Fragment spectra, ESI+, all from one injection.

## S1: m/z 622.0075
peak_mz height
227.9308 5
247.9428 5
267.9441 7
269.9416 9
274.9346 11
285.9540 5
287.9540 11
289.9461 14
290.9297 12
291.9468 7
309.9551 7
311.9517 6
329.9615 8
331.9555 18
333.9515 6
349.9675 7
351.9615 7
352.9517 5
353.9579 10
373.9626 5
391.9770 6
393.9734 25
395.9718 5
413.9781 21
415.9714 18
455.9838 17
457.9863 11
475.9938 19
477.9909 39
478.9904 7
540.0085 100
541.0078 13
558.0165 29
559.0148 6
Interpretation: Reads as inorganic or metal-containing ion. This scan alone may not settle the call. Eluted at 339 s.

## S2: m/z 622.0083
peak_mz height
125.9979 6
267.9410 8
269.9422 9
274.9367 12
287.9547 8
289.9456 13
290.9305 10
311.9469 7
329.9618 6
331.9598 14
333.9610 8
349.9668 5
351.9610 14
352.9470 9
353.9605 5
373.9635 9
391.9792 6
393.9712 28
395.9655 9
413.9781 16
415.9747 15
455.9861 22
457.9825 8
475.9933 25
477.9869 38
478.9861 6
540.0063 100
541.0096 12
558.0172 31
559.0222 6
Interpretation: Reads as inorganic or metal-containing ion. This scan alone may not settle the call. Eluted at 457 s.

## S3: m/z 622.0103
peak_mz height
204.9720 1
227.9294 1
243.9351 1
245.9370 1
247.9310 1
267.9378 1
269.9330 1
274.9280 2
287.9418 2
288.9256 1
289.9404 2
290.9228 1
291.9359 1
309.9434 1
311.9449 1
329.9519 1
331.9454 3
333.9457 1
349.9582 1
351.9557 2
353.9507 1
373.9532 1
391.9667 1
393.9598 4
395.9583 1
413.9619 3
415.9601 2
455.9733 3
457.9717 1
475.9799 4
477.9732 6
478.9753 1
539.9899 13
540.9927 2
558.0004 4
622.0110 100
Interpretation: Reads as inorganic or metal-containing ion. Eluted at 840 s.

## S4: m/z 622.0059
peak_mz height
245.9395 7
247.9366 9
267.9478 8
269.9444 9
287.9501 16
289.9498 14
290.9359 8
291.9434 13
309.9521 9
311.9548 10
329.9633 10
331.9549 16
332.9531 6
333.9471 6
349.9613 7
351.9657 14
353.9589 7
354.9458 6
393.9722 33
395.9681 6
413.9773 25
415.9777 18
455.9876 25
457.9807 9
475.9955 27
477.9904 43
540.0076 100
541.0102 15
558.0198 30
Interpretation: Reads as inorganic or metal-containing ion. This scan alone may not settle the call. Eluted at 62 s.

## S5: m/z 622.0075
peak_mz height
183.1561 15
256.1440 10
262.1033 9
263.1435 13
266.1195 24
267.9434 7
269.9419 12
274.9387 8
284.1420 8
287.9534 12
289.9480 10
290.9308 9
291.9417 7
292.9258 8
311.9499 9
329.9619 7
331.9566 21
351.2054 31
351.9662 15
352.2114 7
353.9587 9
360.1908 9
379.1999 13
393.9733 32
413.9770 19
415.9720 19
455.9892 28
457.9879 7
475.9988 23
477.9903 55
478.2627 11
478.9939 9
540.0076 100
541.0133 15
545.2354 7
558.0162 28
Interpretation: Reads as inorganic or metal-containing ion. This scan alone may not settle the call. Eluted at 255 s.

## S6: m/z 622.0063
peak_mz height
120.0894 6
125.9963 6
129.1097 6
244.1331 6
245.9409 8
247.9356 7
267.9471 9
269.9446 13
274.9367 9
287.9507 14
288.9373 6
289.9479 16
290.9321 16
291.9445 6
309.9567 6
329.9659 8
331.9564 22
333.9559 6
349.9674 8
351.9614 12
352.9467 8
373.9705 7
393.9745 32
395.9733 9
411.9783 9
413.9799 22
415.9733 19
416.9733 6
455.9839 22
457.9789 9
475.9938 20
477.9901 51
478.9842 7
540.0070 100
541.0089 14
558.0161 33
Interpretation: Reads as inorganic or metal-containing ion. This scan alone may not settle the call. Eluted at 142 s.

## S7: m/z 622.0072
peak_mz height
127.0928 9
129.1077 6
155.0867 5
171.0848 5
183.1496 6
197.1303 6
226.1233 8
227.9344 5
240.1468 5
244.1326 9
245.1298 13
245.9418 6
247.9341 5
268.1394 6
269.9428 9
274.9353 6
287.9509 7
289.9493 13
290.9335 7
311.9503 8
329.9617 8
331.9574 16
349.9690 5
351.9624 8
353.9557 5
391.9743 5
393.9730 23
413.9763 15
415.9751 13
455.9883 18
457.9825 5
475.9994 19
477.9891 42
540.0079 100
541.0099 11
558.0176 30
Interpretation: Reads as inorganic or metal-containing ion. This scan alone may not settle the call. Eluted at 184 s.

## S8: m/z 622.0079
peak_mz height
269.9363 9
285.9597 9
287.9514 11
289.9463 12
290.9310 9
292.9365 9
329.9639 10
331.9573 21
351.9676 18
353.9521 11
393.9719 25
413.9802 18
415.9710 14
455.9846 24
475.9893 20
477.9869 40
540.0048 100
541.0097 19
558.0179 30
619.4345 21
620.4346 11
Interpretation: Reads as inorganic or metal-containing ion. This scan alone may not settle the call. Eluted at 493 s.

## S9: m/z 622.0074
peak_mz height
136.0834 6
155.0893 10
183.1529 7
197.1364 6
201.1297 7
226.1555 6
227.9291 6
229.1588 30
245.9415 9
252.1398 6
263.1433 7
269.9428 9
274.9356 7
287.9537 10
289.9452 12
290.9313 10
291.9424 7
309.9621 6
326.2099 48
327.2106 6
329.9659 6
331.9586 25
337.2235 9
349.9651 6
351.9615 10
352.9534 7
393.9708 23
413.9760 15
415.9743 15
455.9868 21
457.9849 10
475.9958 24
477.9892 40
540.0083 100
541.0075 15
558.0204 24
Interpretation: Reads as inorganic or metal-containing ion. This scan alone may not settle the call. Eluted at 220 s.

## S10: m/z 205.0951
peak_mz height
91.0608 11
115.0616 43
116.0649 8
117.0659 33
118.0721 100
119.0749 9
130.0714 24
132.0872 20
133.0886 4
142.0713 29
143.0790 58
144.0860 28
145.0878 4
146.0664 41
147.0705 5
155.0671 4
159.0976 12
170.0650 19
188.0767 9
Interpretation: Composition C11H13N2O2+; not identified further. Some main peaks are unassigned, so the spectrum may be mixed. Eluted at 109 s.

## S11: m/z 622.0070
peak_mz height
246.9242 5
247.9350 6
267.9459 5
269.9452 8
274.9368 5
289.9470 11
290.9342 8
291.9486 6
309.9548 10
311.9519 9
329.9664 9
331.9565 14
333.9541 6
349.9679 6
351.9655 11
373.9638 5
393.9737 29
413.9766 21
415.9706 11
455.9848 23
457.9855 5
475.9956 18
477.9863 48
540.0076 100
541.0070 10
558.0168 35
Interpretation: Reads as inorganic or metal-containing ion. This scan alone may not settle the call. Eluted at 98 s.

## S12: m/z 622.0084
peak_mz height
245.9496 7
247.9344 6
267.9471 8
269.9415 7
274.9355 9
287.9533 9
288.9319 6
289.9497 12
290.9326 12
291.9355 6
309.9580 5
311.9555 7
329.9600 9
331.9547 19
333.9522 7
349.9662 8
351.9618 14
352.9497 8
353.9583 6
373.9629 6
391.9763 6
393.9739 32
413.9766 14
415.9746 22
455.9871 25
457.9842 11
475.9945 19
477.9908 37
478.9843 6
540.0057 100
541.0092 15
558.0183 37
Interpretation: Reads as inorganic or metal-containing ion. This scan alone may not settle the call. Eluted at 369 s.

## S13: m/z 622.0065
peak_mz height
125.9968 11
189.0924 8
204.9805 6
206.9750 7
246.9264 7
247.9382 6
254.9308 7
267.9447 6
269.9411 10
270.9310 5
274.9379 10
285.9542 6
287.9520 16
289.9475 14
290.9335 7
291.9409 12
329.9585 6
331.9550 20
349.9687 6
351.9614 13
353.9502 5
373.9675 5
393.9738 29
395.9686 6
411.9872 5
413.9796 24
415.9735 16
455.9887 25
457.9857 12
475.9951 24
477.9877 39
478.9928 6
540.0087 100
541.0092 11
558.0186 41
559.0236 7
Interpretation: Reads as inorganic or metal-containing ion. This scan alone may not settle the call. Eluted at 298 s.

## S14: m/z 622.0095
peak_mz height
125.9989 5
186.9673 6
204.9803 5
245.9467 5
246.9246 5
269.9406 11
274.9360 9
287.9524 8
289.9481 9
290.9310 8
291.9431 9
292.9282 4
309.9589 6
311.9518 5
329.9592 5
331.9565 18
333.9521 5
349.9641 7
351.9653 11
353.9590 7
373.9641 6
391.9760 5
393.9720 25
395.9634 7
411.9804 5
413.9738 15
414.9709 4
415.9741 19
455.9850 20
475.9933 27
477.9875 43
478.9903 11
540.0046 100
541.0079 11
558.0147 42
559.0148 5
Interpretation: Reads as inorganic or metal-containing ion. This scan alone may not settle the call. Eluted at 804 s.

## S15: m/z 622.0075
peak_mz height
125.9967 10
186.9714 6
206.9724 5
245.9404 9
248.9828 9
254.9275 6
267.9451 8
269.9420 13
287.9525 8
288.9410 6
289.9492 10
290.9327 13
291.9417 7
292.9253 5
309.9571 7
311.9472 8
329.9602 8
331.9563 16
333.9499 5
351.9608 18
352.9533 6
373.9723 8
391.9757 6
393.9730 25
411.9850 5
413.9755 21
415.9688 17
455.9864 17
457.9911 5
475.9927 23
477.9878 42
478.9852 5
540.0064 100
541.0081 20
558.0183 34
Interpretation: Reads as inorganic or metal-containing ion. This scan alone may not settle the call. Eluted at 411 s.

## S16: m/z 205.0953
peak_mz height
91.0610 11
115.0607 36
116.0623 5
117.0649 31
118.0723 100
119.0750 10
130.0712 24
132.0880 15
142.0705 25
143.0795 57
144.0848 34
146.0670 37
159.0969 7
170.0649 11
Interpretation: Composition C11H13N2O2+; not identified further. Some main peaks are unassigned, so the spectrum may be mixed. Eluted at 75 s.

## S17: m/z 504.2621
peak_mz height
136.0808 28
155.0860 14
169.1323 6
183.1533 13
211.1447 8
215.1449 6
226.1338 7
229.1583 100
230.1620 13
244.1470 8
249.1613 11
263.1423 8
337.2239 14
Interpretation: Ion formula probably C24H42NO8S+. The call may need more than this one scan. Eluted at 201 s.
Fragment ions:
m/z 155.0860 C12H11+
m/z 215.1449 C15H19O+
m/z 229.1583 C16H21O+
m/z 263.1423 C19H19O+

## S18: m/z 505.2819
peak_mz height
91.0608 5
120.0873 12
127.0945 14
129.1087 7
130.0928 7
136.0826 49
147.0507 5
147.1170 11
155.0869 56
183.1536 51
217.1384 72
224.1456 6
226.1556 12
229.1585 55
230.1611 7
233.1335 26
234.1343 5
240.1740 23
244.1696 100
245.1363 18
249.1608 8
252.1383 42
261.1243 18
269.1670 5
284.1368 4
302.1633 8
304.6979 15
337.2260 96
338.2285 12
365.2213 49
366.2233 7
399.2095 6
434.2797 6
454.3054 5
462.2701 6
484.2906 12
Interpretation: Ion formula probably C25H38N5O6+. What was isolated is the M+1 isotope of that ion. Eluted at 209 s.

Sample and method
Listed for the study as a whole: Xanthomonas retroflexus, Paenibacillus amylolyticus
Instrument: microTOF LC
Run details: time: 24 h; extract: pooled methanol, butanol and ethyl acetate; medium: 50% tryptic soy agar
Study: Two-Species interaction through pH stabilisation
